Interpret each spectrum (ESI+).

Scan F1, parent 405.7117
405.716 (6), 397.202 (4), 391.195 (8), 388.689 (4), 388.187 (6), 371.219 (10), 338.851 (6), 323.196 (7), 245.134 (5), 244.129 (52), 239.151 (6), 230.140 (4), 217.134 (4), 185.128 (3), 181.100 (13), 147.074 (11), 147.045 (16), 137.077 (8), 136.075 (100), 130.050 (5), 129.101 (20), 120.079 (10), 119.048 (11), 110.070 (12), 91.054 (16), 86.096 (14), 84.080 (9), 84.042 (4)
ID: Low-mass fragments fit 147.074 C5H11N2O3+, 91.054 C7H7+, 86.096 C5H12N+, 84.080 C5H10N+. Possible markers: 91.054 (benzyl or tropylium). RT 120 s.

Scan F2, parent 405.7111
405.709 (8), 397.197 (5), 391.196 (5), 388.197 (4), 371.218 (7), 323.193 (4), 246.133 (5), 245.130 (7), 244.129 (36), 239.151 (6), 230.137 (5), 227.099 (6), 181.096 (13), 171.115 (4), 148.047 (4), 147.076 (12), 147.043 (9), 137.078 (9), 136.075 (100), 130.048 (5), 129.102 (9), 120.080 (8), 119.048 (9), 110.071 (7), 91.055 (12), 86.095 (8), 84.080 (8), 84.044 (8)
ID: Low-mass fragments fit 120.080 C8H10N+, 86.095 C5H12N+, 84.080 C5H10N+, 84.044 C4H6NO+. RT 121 s.

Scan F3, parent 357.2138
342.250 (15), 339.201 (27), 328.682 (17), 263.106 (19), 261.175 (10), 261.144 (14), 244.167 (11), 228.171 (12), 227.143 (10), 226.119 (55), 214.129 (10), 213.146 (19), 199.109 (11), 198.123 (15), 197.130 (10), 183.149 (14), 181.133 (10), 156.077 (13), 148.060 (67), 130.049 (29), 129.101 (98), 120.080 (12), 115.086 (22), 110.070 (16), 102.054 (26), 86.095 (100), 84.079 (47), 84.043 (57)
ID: C16H29N4O5+; most likely C16H28N4O5 as [M+H]+. No structure assigned. RT 134 s.
Annotated peaks: m/z 339.201 C16H27N4O4+ loss of H2O; m/z 261.144 C11H21N2O5+ loss of C5H8N2; m/z 213.146 C12H21O3+ loss of C4H8N4O2; m/z 199.109 C14H15O+ loss of C2H14N4O4; m/z 198.123 C9H16N3O2+ loss of C7H13NO3; m/z 183.149 C10H19N2O+ loss of C6H10N2O4; m/z 181.133 C10H17N2O+ loss of C6H12N2O4; m/z 148.060 C5H10NO4+; m/z 130.049 C5H8NO3+; m/z 129.101 C6H13N2O+; m/z 120.080 C8H10N+; m/z 115.086 C5H11N2O+; m/z 110.070 C5H8N3+; m/z 102.054 C4H8NO2+; m/z 86.095 C5H12N+; m/z 84.079 C5H10N+; m/z 84.043 C4H6NO+

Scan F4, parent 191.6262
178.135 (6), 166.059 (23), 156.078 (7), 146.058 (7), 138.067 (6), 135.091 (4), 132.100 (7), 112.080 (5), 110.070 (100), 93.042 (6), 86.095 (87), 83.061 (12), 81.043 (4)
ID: Unknown. RT 122 s.

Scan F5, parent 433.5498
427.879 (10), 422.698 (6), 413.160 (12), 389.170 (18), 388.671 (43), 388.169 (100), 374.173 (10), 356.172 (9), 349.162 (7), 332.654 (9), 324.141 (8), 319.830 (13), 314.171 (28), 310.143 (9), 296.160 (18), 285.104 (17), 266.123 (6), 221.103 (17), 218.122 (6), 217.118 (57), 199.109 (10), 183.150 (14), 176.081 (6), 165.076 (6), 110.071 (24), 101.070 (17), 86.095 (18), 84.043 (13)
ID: Low-mass fragments fit 101.070 C4H9N2O+, 86.095 C5H12N+. Possible markers: 86.095 (leucine or isoleucine immonium). RT 125 s.

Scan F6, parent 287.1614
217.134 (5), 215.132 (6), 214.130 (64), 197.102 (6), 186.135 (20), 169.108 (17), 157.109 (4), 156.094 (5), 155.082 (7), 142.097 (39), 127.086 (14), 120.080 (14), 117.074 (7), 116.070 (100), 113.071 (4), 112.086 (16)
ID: Low-mass fragments fit 120.080 C8H10N+, 116.070 C5H10NO2+. Ranked ion formulas (unconfirmed): C13H23N2O5+ 0.10. RT 136 s.

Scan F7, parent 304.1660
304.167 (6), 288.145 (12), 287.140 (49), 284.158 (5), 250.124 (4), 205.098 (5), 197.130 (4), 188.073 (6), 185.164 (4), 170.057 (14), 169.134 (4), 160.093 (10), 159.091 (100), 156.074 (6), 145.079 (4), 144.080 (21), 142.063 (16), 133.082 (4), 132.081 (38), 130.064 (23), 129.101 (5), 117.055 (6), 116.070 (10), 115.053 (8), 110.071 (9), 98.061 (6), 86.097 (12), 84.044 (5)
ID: [M+H]+ of C16H21N3O3; a weak lead is tryptophylvaline, CC(C)C(NC(=O)C(N)Cc1c[nH]c2ccccc12)C(=O)O or something close to it. RT 125 s.
Annotated peaks: m/z 304.167 C16H22N3O3+ (precursor); m/z 287.140 C16H19N2O3+ loss of NH3; m/z 197.130 C15H17+ loss of CH5N3O3; m/z 170.057 C11H8NO+ loss of C5H14N2O2; m/z 169.134 C9H17N2O+ loss of C7H5NO2; m/z 159.091 C10H11N2+ loss of C6H11NO3; m/z 156.074 C6H10N3O2+ loss of C10H12O; m/z 144.080 C10H10N+ loss of C6H12N2O3; m/z 142.063 C10H8N+ loss of C6H14N2O3; m/z 132.081 C9H10N+ loss of C7H12N2O3; m/z 130.064 C9H8N+ loss of C7H14N2O3; m/z 129.101 C6H13N2O+ loss of C10H9NO2; m/z 117.055 C5H9O3+ loss of C11H13N3; m/z 116.070 C5H10NO2+ loss of C11H12N2O; m/z 115.053 C9H7+ loss of C7H15N3O3; m/z 110.071 C5H8N3+ loss of C11H14O3; m/z 98.061 C5H8NO+; m/z 86.097 C5H12N+; m/z 84.044 C4H6NO+
Possible structures for C16H21N3O3 [M+H]+ (probability): 55% tryptophylvaline, CC(C)C(NC(=O)C(N)Cc1c[nH]c2ccccc12)C(=O)O; 11% Val-trp, CC(C)C(N)C(=O)NC(Cc1c[nH]c2ccccc12)C(=O)O; 34% none of these

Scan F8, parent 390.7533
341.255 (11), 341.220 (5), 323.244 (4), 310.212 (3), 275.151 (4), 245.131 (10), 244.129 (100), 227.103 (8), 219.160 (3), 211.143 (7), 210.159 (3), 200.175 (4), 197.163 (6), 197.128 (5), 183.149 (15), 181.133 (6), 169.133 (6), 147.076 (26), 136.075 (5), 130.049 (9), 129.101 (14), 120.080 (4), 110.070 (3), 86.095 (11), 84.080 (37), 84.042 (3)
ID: Low-mass fragments fit 86.095 C5H12N+, 84.080 C5H10N+. Possible markers: 84.080 (lysine or pipecolate immonium). RT 141 s.

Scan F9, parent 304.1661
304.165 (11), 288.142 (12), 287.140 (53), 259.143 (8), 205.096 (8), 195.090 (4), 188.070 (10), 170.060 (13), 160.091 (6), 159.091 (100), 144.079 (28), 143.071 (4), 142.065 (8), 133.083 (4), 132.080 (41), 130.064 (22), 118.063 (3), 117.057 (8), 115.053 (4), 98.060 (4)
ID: [M+H]+ of C16H21N3O3; a weak lead is tryptophylvaline, CC(C)C(NC(=O)C(N)Cc1c[nH]c2ccccc12)C(=O)O or something close to it. Class: Carboxylic acids and derivatives. RT 124 s.
Annotated peaks: m/z 304.165 C16H22N3O3+ (precursor); m/z 287.140 C16H19N2O3+ loss of NH3; m/z 259.143 C15H19N2O2+ loss of CH3NO; m/z 205.096 C11H13N2O2+ loss of C5H9NO; m/z 188.070 C11H10NO2+ loss of C5H12N2O; m/z 170.060 C11H8NO+ loss of C5H14N2O2; m/z 159.091 C10H11N2+ loss of C6H11NO3; m/z 144.079 C10H10N+ loss of C6H12N2O3; m/z 142.065 C10H8N+ loss of C6H14N2O3; m/z 132.080 C9H10N+ loss of C7H12N2O3; m/z 130.064 C9H8N+ loss of C7H14N2O3; m/z 115.053 C9H7+ loss of C7H15N3O3; m/z 98.060 C5H8NO+
Possible structures for C16H21N3O3 [M+H]+ (probability): 57% tryptophylvaline, CC(C)C(NC(=O)C(N)Cc1c[nH]c2ccccc12)C(=O)O; 11% Val-trp, CC(C)C(N)C(=O)NC(Cc1c[nH]c2ccccc12)C(=O)O; 32% none of these

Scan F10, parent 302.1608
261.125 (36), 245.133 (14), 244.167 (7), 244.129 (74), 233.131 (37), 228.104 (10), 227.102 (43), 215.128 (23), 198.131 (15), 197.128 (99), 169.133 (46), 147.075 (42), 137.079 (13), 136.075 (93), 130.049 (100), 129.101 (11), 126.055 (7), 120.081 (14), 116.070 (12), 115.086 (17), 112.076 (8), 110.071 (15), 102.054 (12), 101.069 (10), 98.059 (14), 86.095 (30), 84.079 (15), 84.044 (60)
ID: Low-mass fragments fit 120.081 C8H10N+, 116.070 C5H10NO2+, 115.086 C5H11N2O+, 102.054 C4H8NO2+, 101.069 C4H9N2O+, 86.095 C5H12N+, 84.079 C5H10N+. Possible markers: 86.095 (leucine or isoleucine immonium), 84.079 (lysine or pipecolate immonium). Ranked ion formulas (unconfirmed): C15H20N5O2+ 0.19. RT 131 s.

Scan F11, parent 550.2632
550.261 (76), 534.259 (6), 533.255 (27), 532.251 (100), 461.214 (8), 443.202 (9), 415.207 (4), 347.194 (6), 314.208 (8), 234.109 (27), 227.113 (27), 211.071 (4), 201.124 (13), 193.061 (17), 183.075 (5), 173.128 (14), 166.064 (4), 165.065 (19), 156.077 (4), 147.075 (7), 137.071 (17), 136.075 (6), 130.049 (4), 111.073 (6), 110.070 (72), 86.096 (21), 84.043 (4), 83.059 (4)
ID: Neutral losses: H2O to 532.251. Low-mass fragments fit 86.096 C5H12N+. Possible markers: 86.096 (leucine or isoleucine immonium). RT 127 s.

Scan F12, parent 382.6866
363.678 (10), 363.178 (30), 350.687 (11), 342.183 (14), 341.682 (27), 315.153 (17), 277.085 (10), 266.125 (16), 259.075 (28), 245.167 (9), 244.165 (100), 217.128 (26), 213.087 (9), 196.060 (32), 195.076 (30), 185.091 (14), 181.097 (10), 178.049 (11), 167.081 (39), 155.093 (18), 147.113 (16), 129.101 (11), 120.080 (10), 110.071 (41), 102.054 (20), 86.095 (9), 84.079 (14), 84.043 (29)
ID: Low-mass fragments fit 102.054 C4H8NO2+, 86.095 C5H12N+, 84.079 C5H10N+. RT 120 s.

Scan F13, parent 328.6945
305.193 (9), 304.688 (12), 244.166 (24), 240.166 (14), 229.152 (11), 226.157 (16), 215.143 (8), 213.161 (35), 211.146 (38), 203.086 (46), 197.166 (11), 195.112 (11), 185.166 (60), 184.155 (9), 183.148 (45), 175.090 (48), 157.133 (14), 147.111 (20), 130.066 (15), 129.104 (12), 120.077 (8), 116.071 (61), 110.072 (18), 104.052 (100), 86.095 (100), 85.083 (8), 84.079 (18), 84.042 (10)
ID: Low-mass fragments fit 116.071 C5H10NO2+, 86.095 C5H12N+, 84.079 C5H10N+. Possible markers: 86.095 (leucine or isoleucine immonium), 84.079 (lysine or pipecolate immonium). RT 124 s.

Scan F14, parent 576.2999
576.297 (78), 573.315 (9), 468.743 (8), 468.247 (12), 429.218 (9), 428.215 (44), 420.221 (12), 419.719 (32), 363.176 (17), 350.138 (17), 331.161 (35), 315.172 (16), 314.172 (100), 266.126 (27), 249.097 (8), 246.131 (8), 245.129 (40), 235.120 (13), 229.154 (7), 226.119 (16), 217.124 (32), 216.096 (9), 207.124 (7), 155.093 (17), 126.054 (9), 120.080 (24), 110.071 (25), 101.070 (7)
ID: Low-mass fragments fit 120.080 C8H10N+, 101.070 C4H9N2O+. Possible markers: 120.080 (phenylalanine immonium). RT 119 s.

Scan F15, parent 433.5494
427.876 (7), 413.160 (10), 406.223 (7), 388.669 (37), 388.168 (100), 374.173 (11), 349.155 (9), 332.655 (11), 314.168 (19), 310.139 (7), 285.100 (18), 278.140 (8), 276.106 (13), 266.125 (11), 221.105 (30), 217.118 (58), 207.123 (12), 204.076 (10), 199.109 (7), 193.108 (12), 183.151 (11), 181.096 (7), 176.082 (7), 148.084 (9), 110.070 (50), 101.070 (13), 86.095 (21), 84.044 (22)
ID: Low-mass fragments fit 101.070 C4H9N2O+, 86.095 C5H12N+. Possible markers: 86.095 (leucine or isoleucine immonium). RT 120 s.

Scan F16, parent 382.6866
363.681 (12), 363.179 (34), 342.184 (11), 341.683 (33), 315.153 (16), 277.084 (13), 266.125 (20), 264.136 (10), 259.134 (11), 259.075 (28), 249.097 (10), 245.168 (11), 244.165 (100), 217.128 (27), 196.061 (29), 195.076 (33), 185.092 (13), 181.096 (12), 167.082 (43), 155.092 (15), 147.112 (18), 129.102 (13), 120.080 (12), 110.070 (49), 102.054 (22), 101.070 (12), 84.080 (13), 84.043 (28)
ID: Low-mass fragments fit 102.054 C4H8NO2+, 101.070 C4H9N2O+, 84.080 C5H10N+. RT 119 s.

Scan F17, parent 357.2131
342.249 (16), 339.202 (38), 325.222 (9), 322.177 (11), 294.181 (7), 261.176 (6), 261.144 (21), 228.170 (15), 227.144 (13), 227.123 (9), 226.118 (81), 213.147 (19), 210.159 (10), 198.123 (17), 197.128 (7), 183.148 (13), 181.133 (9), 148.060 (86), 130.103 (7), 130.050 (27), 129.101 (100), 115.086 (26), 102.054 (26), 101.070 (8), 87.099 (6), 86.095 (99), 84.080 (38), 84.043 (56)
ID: C16H29N4O5+; most likely C16H28N4O5 as [M+H]+. No structure assigned. RT 132 s.
Annotated peaks: m/z 339.202 C16H27N4O4+ loss of H2O; m/z 322.177 C16H24N3O4+ loss of H2O + NH3; m/z 294.181 C15H24N3O3+ loss of CH5NO2; m/z 261.144 C11H21N2O5+ loss of C5H8N2; m/z 228.170 C11H22N3O2+ loss of C5H7NO3; m/z 226.118 C10H16N3O3+ loss of C6H13NO2; m/z 213.147 C12H21O3+ loss of C4H8N4O2; m/z 210.159 C11H20N3O+ loss of C5H9NO4; m/z 198.123 C9H16N3O2+ loss of C7H13NO3; m/z 197.128 C10H17N2O2+ loss of C6H12N2O3; m/z 183.148 C10H19N2O+ loss of C6H10N2O4; m/z 181.133 C10H17N2O+ loss of C6H12N2O4; m/z 148.060 C5H10NO4+; m/z 130.050 C5H8NO3+; m/z 129.101 C6H13N2O+; m/z 115.086 C5H11N2O+; m/z 102.054 C4H8NO2+; m/z 101.070 C4H9N2O+; m/z 86.095 C5H12N+; m/z 84.080 C5H10N+; m/z 84.043 C4H6NO+

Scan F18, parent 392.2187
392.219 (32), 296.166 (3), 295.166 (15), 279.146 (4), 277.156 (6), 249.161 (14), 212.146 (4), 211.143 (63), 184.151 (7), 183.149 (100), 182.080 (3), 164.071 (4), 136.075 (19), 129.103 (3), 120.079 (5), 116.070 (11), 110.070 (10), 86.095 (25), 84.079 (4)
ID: [M+H]+ of C20H29N3O5; a weak lead is Pro-Leu-Tyr, CC(C)CC(NC(=O)C1CCCN1)C(=O)NC(Cc1ccc(O)cc1)C(=O)O or something close to it. RT 129 s.
Annotated peaks: m/z 392.219 C20H30N3O5+ (precursor); m/z 279.146 C18H19N2O+ loss of C2H11NO4; m/z 211.143 C11H19N2O2+ loss of C9H11NO3; m/z 183.149 C10H19N2O+; m/z 136.075 C8H10NO+; m/z 120.079 C8H10N+; m/z 116.070 C5H10NO2+; m/z 110.070 C5H8N3+; m/z 86.095 C5H12N+; m/z 84.079 C5H10N+
Possible structures for C20H29N3O5 [M+H]+ (probability): 14% Pro-Leu-Tyr, CC(C)CC(NC(=O)C1CCCN1)C(=O)NC(Cc1ccc(O)cc1)C(=O)O; 7% Pro-Ile-Tyr, CCC(C)C(NC(=O)C1CCCN1)C(=O)NC(Cc1ccc(O)cc1)C(=O)O; 79% none of these

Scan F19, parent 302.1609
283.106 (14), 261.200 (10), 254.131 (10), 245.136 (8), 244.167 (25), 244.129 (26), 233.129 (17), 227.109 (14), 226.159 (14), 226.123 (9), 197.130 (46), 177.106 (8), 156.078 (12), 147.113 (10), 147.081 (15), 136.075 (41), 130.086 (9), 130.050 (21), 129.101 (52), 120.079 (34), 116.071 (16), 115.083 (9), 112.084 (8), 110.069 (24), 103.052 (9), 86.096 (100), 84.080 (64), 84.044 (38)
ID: Low-mass fragments fit 116.071 C5H10NO2+, 86.096 C5H12N+, 84.080 C5H10N+. Possible markers: 86.096 (leucine or isoleucine immonium), 84.080 (lysine or pipecolate immonium). RT 134 s.

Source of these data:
Source: Escherichia coli
Instrument: maXis 4G
Sample: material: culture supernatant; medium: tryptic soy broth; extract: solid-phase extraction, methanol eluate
Study: AMG Bloom Attack
Keywords: bacteria, cultures, bloom
Repository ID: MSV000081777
